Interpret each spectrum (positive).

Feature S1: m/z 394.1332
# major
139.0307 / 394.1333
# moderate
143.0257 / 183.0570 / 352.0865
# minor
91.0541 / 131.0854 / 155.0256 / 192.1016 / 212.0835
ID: Mass differences fit C3H6 to 352.0865. Low-mass fragments fit 131.0854 C10H11+, 91.0541 C7H7+. Candidate ion formulas, none certain: C21H26Cl2NO2+, score 0.47. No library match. Elutes at 6.6 min.

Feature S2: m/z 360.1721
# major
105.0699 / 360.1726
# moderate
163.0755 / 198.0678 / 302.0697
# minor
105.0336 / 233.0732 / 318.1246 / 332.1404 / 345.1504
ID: Candidate ion formulas, none certain: C20H27NO3P+, score 0.56; C21H27ClNO2+, score 0.41. The first would be C20H26NO3P as [M+H]+. Under C20H27NO3P+: fragment formulas: 332.1404 C18H23NO3P+, 318.1246 C17H21NO3P+, 105.0699 C8H9+. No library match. Elutes at 6.6 min.

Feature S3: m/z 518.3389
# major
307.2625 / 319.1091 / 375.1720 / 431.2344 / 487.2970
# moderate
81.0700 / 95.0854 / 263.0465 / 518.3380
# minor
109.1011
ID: Mass differences fit CH5N to 487.2970. Low-mass fragments fit 95.0854 C7H11+, 81.0700 C6H9+. Candidate ion formulas, none certain: C30H49NO4P+, score 0.41. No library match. Elutes at 6.5 min.

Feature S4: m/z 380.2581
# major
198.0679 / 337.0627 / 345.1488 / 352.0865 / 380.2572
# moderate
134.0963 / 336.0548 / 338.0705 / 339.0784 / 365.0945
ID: Ion formula probably C25H34NO2+. This ion alone may not settle the call. Elutes at 6.5 min.

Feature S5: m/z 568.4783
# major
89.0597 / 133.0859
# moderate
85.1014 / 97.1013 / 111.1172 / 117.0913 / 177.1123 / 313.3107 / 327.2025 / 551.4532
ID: [M+NH4]+ of C30H62O8; a weak lead is CCCCCCCCCCCCCCCCOCCOCCOCCOCCOCCOCCOCCO or something close to it. Class: Organooxygen compounds. Elutes at 7.0 min.
Candidates for C30H62O8 [M+NH4]+, with the chance of each: CCCCCCCCCCCCCCCCOCCOCCOCCOCCOCCOCCOCCO (0.70); other (0.30)
Assigned peaks: m/z 551.4532 C30H63O8+ loss of NH3; m/z 327.2025 C14H31O8+; m/z 117.0913 C6H13O2+; m/z 111.1172 C8H15+; m/z 97.1013 C7H13+; m/z 85.1014 C6H13+

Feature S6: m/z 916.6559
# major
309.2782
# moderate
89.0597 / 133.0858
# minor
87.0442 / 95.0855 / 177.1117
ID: Likely CCCCCCCCC=CCCCCCCCC(=O)OCCOCCOCCOCCOCCOCCOCCOCCOCCOCCOCCOCCOCCOCCO or a close isomer (C46H90O16, [M+NH4]+). Elutes at 6.6 min.
Candidates for C46H90O16 [M+NH4]+, with the chance of each: CCCCCCCCC=CCCCCCCCC(=O)OCCOCCOCCOCCOCCOCCOCCOCCOCCOCCOCCOCCOCCOCCO (0.75); other (0.25)
Assigned peaks: m/z 309.2782 C20H37O2+; m/z 133.0858 C6H13O3+; m/z 89.0597 C4H9O2+

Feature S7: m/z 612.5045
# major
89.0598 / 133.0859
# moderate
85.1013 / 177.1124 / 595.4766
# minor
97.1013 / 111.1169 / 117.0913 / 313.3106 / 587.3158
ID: [M+NH4]+ of C32H66O9; a weak lead is CCCCCCCCCCCCCCCCOCCOCCOCCOCCOCCOCCOCCOCCO or something close to it. Class: Organooxygen compounds. Elutes at 6.9 min.
Candidates for C32H66O9 [M+NH4]+, with the chance of each: CCCCCCCCCCCCCCCCOCCOCCOCCOCCOCCOCCOCCOCCO (0.54); other (0.46)
Assigned peaks: m/z 595.4766 C32H67O9+ loss of NH3; m/z 313.3106 C20H41O2+; m/z 117.0913 C6H13O2+; m/z 85.1013 C6H13+

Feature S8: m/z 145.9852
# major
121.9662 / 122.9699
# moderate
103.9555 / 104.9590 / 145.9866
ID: Reads as inorganic or metal-containing ion. Elutes at 7.1 min.

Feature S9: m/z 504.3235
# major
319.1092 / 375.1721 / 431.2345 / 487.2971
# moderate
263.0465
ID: Tentatively CC(C)(C)c1cc2c(c(C(C)(C)C)c1)OP(=O)(O)Oc1c(cc(C(C)(C)C)cc1C(C)(C)C)C2 (C29H43O4P, [M+NH4]+). Elutes at 6.4 min.
Candidates for C29H43O4P [M+NH4]+, with the chance of each: CC(C)(C)c1cc2c(c(C(C)(C)C)c1)OP(=O)(O)Oc1c(cc(C(C)(C)C)cc1C(C)(C)C)C2 (0.63); other (0.37)
Assigned peaks: m/z 487.2971 C29H44O4P+ loss of NH3; m/z 431.2345 C25H36O4P+ loss of C4H11N; m/z 375.1721 C21H28O4P+ loss of C8H19N; m/z 319.1092 C17H20O4P+ loss of C12H27N; m/z 263.0465 C13H12O4P+

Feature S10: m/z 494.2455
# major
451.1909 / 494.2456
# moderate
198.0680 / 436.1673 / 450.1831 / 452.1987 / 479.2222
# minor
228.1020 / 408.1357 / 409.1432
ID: Mass differences fit C3H6 to 452.1987. Candidate ion formulas, none certain: C29H37NO4P+, score 0.12. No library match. Elutes at 6.7 min.

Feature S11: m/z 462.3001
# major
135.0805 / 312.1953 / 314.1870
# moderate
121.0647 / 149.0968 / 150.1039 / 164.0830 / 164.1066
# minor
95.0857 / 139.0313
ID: Ion formula probably C30H40NO3+. Elutes at 6.8 min.
Assigned peaks: m/z 314.1870 C20H26O3+•; m/z 312.1953 C20H26NO2+ loss of C10H14O; m/z 164.1066 C10H14NO+; m/z 164.0830 C10H12O2+•; m/z 149.0968 C10H13O+; m/z 135.0805 C9H11O+; m/z 121.0647 C8H9O+; m/z 95.0857 C7H11+

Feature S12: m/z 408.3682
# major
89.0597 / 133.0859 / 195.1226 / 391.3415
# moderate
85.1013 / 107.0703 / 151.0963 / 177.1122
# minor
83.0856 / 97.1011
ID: [M+NH4]+ of C22H46O5; a weak lead is 2-[2-[2-(2-tetradecoxyethoxy)ethoxy]ethoxy]ethanol, CCCCCCCCCCCCCCOCCOCCOCCOCCO or something close to it. Class: Organooxygen compounds. Elutes at 6.5 min.
Candidates for C22H46O5 [M+NH4]+, with the chance of each: 2-[2-[2-(2-tetradecoxyethoxy)ethoxy]ethoxy]ethanol, CCCCCCCCCCCCCCOCCOCCOCCOCCO (0.69); other (0.31)
Assigned peaks: m/z 391.3415 C22H47O5+ loss of NH3; m/z 195.1226 C8H19O5+; m/z 151.0963 C6H15O4+; m/z 107.0703 C4H11O3+; m/z 85.1013 C6H13+

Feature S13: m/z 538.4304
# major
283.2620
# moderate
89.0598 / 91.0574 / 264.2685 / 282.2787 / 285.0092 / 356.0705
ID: Low-mass fragments fit 89.0598 C4H9O2+. Candidate ion formulas, none certain: C28H60NO8+, score 0.33. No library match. Elutes at 6.7 min.

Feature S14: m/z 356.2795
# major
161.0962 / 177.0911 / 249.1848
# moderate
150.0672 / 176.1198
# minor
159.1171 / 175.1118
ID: Ion formula probably C20H38NO4+. Elutes at 7.0 min.
Assigned peaks: m/z 177.0911 C11H13O2+ loss of C9H25NO2; m/z 176.1198 C12H16O+•; m/z 175.1118 C12H15O+ loss of C8H23NO3; m/z 161.0962 C11H13O+ loss of C9H25NO3; m/z 150.0672 C9H10O2+•

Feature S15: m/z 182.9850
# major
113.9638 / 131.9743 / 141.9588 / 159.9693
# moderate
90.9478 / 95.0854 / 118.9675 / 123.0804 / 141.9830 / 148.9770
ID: Reads as inorganic or metal-containing ion. Elutes at 7.1 min.

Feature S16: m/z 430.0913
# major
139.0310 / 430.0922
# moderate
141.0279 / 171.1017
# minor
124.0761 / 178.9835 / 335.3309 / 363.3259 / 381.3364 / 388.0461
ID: Low-mass fragments fit 171.1017 C9H15O3+, 124.0761 C7H10NO+. No formula scored well. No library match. Elutes at 7.1 min.

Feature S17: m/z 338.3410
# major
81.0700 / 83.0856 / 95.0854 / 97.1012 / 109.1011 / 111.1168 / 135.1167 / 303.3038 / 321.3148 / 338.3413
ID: C22H44NO+; most likely C22H43NO as [M+H]+. No structure assigned. Class: Fatty Acyls. Elutes at 7.3 min.
Assigned peaks: m/z 338.3413 C22H44NO+ (precursor); m/z 321.3148 C22H41O+ loss of NH3; m/z 303.3038 C22H39+ loss of H2O + NH3; m/z 135.1167 C10H15+; m/z 111.1168 C8H15+; m/z 109.1011 C8H13+; m/z 97.1012 C7H13+; m/z 95.0854 C7H11+; m/z 83.0856 C6H11+; m/z 81.0700 C6H9+

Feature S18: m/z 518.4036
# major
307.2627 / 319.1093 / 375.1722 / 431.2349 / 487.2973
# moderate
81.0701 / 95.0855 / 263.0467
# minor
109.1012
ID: The ion is C26H57NNaO7+. This ion alone may not settle the call. Much of the strong signal is not assigned to this ion. Elutes at 6.4 min.

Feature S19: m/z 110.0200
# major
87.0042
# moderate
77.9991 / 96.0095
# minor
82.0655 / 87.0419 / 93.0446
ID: Likely magnesium adduct ion: MgC2H4N3O+. Elutes at 7.1 min.

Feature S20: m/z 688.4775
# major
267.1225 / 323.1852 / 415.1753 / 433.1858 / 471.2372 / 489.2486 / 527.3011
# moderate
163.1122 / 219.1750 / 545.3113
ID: C40H66NO8+; most likely C40H62O8 as [M+NH4]+. No structure assigned. Class: Benzene and substituted derivatives. Elutes at 6.5 min.
Assigned peaks: m/z 545.3113 C31H45O8+ loss of C9H21N; m/z 489.2486 C27H37O8+ loss of C13H29N; m/z 433.1858 C23H29O8+; m/z 323.1852 C18H27O5+; m/z 267.1225 C14H19O5+; m/z 219.1750 C15H23O+; m/z 163.1122 C11H15O+

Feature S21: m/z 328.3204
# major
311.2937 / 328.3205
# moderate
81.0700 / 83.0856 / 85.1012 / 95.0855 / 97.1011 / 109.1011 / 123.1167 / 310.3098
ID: Likely NAE 18:0, CCCCCCCCCCCCCCCCCC(=O)NCCO or a close isomer (C20H41NO2, [M+H]+). Class: Organonitrogen compounds. Elutes at 6.5 min.
Candidates for C20H41NO2 [M+H]+, with the chance of each: NAE 18:0, CCCCCCCCCCCCCCCCCC(=O)NCCO (0.82); other (0.18)
Assigned peaks: m/z 328.3205 C20H42NO2+ (precursor); m/z 311.2937 C20H39O2+ loss of NH3; m/z 310.3098 C20H40NO+ loss of H2O; m/z 123.1167 C9H15+; m/z 109.1011 C8H13+; m/z 97.1011 C7H13+; m/z 95.0855 C7H11+; m/z 85.1012 C6H13+; m/z 83.0856 C6H11+; m/z 81.0700 C6H9+

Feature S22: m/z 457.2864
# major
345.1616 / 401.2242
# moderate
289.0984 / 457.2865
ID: C28H42O3P+; most likely C28H41O3P as [M+H]+. No structure assigned. Elutes at 7.0 min.
Candidates for C28H41O3P [M+H]+, with the chance of each: CC(C)(C)c1cc(C(C)(C)C)c2op(O)oc3c(C(C)(C)C)cc(C(C)(C)C)cc3c2c1 (0.27); other (0.73)
Assigned peaks: m/z 457.2865 C28H42O3P+ (precursor); m/z 401.2242 C24H34O3P+ loss of C4H8; m/z 345.1616 C20H26O3P+ loss of C8H16; m/z 289.0984 C16H18O3P+ loss of C12H24

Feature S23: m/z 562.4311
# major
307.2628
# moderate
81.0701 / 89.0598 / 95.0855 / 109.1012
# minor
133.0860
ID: [M+NH4]+ of C30H56O8; a weak lead is CCCCCC=CCC=CCCCCCCCC(=O)OCCOCCOCCOCCOCCOCCO or something close to it. Class: Fatty Acyls. Elutes at 6.4 min.
Candidates for C30H56O8 [M+NH4]+, with the chance of each: CCCCCC=CCC=CCCCCCCCC(=O)OCCOCCOCCOCCOCCOCCO (0.65); other (0.35)
Assigned peaks: m/z 307.2628 C20H35O2+; m/z 109.1012 C8H13+; m/z 95.0855 C7H11+; m/z 81.0701 C6H9+

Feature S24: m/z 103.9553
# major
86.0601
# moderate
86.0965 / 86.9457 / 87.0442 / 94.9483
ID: No formula scored well. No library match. Elutes at 7.1 min.

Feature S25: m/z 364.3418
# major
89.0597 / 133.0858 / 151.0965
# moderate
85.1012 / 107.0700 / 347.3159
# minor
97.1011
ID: [M+NH4]+ of C20H42O4; a weak lead is 2-[2-(2-tetradecoxyethoxy)ethoxy]ethanol, CCCCCCCCCCCCCCOCCOCCOCCO or something close to it. Class: Organooxygen compounds. Elutes at 6.5 min.
Candidates for C20H42O4 [M+NH4]+, with the chance of each: 2-[2-(2-tetradecoxyethoxy)ethoxy]ethanol, CCCCCCCCCCCCCCOCCOCCOCCO (0.61); other (0.39)
Assigned peaks: m/z 347.3159 C20H43O4+ loss of NH3; m/z 151.0965 C6H15O4+; m/z 107.0700 C4H11O3+; m/z 85.1012 C6H13+

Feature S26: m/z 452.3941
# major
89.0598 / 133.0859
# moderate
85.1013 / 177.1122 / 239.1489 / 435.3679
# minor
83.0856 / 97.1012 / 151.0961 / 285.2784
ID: Likely CCCCCCCCCCCCCCOCCOCCOCCOCCOCCO or a close isomer (C24H50O6, [M+NH4]+). Class: Organooxygen compounds. Elutes at 6.4 min.
Candidates for C24H50O6 [M+NH4]+, with the chance of each: CCCCCCCCCCCCCCOCCOCCOCCOCCOCCO (0.73); other (0.27)
Assigned peaks: m/z 435.3679 C24H51O6+ loss of NH3; m/z 239.1489 C10H23O6+; m/z 151.0961 C6H15O4+; m/z 85.1013 C6H13+

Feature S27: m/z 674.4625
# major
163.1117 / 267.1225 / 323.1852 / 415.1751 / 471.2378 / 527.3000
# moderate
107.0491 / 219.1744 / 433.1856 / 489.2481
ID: [M+NH4]+ of C39H60O8, probably CC(C)(C)c1cc(CCC(=O)OCC(CO)(CO)COC(=O)CCc2cc(C(C)(C)C)c(O)c(C(C)(C)C)c2)cc(C(C)(C)C)c1O. Elutes at 6.4 min.
Candidates for C39H60O8 [M+NH4]+, with the chance of each: CC(C)(C)c1cc(CCC(=O)OCC(CO)(CO)COC(=O)CCc2cc(C(C)(C)C)c(O)c(C(C)(C)C)c2)cc(C(C)(C)C)c1O (0.77); other (0.23)
Assigned peaks: m/z 489.2481 C27H37O8+ loss of C12H27N; m/z 433.1856 C23H29O8+; m/z 323.1852 C18H27O5+; m/z 267.1225 C14H19O5+; m/z 219.1744 C15H23O+; m/z 163.1117 C11H15O+; m/z 107.0491 C7H7O+ hydroxybenzyl

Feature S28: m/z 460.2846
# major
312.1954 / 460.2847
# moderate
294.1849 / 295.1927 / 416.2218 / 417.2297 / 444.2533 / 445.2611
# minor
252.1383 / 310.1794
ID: Ion formula probably C30H38NO3+. A better scan would help confirm this. Elutes at 6.9 min.
Assigned peaks: m/z 460.2847 C30H38NO3+ (precursor); m/z 445.2611 C29H35NO3+•; m/z 444.2533 C29H34NO3+ loss of CH4; m/z 417.2297 C27H31NO3+•; m/z 416.2218 C27H30NO3+ loss of C3H8; m/z 312.1954 C20H26NO2+ loss of C10H12O; m/z 310.1794 C20H24NO2+ loss of C10H14O; m/z 295.1927 C20H25NO+•; m/z 294.1849 C20H24NO+ loss of C10H14O2; m/z 252.1383 C17H18NO+

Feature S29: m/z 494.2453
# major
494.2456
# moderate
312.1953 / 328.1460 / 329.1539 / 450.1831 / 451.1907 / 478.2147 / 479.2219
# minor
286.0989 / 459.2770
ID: Candidate ion formulas, none certain: C30H37ClNO3+, score 0.10. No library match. Elutes at 7.2 min.

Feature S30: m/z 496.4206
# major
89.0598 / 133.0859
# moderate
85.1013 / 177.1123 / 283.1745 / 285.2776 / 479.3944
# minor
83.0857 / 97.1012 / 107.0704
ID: [M+NH4]+ of C26H54O7; a weak lead is 3,6,9,12,15,18-Hexaoxadotriacontan-1-ol, CCCCCCCCCCCCCCOCCOCCOCCOCCOCCOCCO or something close to it. Class: Organooxygen compounds. Elutes at 6.4 min.
Candidates for C26H54O7 [M+NH4]+, with the chance of each: 3,6,9,12,15,18-Hexaoxadotriacontan-1-ol, CCCCCCCCCCCCCCOCCOCCOCCOCCOCCOCCO (0.59); other (0.41)
Assigned peaks: m/z 479.3944 C26H55O7+ loss of NH3; m/z 283.1745 C12H27O7+; m/z 97.1012 C7H13+; m/z 85.1013 C6H13+; m/z 83.0857 C6H11+

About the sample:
Source: Homo sapiens
Instrument: Q Exactive
Preparation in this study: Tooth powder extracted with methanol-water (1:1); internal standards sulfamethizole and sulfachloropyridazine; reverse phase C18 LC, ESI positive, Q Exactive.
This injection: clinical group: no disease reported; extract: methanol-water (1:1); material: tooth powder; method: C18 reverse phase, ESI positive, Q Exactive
Project: phase2 1000 teeth
MassIVE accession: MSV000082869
